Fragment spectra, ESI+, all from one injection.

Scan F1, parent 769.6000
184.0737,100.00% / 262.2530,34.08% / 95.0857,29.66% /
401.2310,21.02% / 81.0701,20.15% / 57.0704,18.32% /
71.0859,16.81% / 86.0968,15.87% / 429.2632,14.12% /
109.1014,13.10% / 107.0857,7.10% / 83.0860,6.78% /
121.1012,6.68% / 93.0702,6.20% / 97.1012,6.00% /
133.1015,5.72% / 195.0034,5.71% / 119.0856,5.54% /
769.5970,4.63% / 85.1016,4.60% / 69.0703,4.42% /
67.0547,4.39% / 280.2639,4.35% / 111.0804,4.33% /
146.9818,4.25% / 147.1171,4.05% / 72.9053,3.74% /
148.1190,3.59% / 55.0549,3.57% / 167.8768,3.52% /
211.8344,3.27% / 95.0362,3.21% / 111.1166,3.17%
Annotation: Fragments with one fitting formula: 119.0856 C9H11+, 109.1014 C8H13+, 107.0857 C8H11+, 97.1012 C7H13+, 95.0857 C7H11+, 93.0702 C7H9+, 86.0968 C5H12N+, 83.0860 C6H11+, 81.0701 C6H9+, 71.0859 C5H11+, 57.0704 C4H9+. Formula: undetermined. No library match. It comes off at 446 s.

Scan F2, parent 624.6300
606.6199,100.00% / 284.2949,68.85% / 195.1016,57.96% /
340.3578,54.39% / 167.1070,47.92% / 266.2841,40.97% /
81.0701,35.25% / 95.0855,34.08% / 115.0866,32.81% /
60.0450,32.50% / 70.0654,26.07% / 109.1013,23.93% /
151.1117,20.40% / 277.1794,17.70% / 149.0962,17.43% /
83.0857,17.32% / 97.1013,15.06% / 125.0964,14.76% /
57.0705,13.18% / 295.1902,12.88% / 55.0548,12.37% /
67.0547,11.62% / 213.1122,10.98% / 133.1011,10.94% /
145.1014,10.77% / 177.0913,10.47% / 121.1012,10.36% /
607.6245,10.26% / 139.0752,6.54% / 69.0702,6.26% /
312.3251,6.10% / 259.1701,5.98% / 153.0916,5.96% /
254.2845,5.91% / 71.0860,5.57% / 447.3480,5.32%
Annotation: Likely the lipid Cer 40:0;O2 (C40H81NO3, [M+H]+). It comes off at 424 s.
Peak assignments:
  606.6199 C40H80NO2+ loss of H2O
  340.3578 C22H46NO+
  312.3251 C20H42NO+
  284.2949 C18H38NO+
  266.2841 C18H36N+
  254.2845 C17H36N+
  167.1070 C10H15O2+
  153.0916 C9H13O2+
  151.1117 C10H15O+
  149.0962 C10H13O+
  145.1014 C11H13+
  139.0752 C8H11O2+
  109.1013 C8H13+
  97.1013 C7H13+
  95.0855 C7H11+
  83.0857 C6H11+
  81.0701 C6H9+
  71.0860 C5H11+
  70.0654 C4H8N+
  69.0702 C5H9+
  67.0547 C5H7+
  60.0450 C2H6NO+
  57.0705 C4H9+
  55.0548 C4H7+

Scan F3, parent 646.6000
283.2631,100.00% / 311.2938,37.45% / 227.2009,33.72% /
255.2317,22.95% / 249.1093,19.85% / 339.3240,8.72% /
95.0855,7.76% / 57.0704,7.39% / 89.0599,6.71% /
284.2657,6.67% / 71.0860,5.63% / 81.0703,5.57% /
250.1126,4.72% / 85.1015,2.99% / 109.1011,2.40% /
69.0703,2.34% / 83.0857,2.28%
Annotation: Fragments with one fitting formula: 95.0855 C7H11+, 89.0599 C4H9O2+, 81.0703 C6H9+, 71.0860 C5H11+, 57.0704 C4H9+. Formula candidates: C38H80NO6+, score 0.11. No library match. It comes off at 452 s.

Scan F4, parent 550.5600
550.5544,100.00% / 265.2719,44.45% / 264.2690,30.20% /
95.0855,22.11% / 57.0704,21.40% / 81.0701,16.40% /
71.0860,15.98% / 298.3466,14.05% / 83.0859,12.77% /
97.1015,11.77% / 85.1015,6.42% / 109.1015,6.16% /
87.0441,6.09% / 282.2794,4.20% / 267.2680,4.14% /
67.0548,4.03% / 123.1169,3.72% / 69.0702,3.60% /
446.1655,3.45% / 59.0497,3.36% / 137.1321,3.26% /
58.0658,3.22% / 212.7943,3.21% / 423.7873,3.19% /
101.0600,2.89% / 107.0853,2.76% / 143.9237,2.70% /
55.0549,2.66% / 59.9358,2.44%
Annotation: Fragments with one fitting formula: 137.1321 C10H17+, 123.1169 C9H15+, 109.1015 C8H13+, 107.0853 C8H11+, 101.0600 C5H9O2+, 97.1015 C7H13+, 95.0855 C7H11+, 87.0441 C4H7O2+, 85.1015 C6H13+, 83.0859 C6H11+, 81.0701 C6H9+, 71.0860 C5H11+, 69.0702 C5H9+, 67.0548 C5H7+, 59.0497 C3H7O+, 58.0658 C3H8N+, 57.0704 C4H9+, 55.0549 C4H7+. Formula: undetermined. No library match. It comes off at 421 s.

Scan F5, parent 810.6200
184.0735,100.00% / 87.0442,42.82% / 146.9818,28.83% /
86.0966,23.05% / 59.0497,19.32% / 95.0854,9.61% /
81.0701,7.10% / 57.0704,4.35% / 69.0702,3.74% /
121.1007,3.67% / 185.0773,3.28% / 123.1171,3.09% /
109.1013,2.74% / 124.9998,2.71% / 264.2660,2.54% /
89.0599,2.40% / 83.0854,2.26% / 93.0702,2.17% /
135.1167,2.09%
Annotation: Fragments with one fitting formula: 95.0854 C7H11+, 87.0442 C4H7O2+, 86.0966 C5H12N+, 81.0701 C6H9+, 59.0497 C3H7O+. Formula: undetermined. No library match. It comes off at 457 s.

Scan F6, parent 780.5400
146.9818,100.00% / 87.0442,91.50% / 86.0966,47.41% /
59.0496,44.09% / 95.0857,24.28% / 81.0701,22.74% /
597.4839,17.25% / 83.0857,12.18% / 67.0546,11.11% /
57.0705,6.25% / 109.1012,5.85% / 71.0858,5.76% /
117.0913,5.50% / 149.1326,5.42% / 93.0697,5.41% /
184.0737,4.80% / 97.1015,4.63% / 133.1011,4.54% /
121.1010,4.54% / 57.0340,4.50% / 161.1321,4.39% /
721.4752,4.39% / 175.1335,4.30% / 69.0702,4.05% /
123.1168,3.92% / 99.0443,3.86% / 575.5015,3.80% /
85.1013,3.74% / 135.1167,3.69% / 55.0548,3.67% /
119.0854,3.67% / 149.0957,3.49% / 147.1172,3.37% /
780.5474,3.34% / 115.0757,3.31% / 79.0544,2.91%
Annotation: Fragments with one fitting formula: 149.1326 C11H17+, 117.0913 C6H13O2+, 109.1012 C8H13+, 95.0857 C7H11+, 93.0697 C7H9+, 87.0442 C4H7O2+, 86.0966 C5H12N+, 83.0857 C6H11+, 81.0701 C6H9+, 71.0858 C5H11+, 67.0546 C5H7+, 59.0496 C3H7O+, 57.0705 C4H9+. Formula: undetermined. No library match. It comes off at 457 s.

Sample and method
Species: Homo sapiens
Mass spectrometer: Q Exactive
Study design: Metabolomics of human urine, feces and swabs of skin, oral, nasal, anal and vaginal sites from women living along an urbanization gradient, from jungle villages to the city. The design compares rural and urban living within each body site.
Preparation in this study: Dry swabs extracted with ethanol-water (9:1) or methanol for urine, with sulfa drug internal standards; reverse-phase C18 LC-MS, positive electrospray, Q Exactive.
Sample metadata: material: nasal cavity; extract: ethanol-water (9:1); method: C18 positive ESI, Q Exactive; clinical group: healthy
Dataset: Amerindians UrbanizationGradient
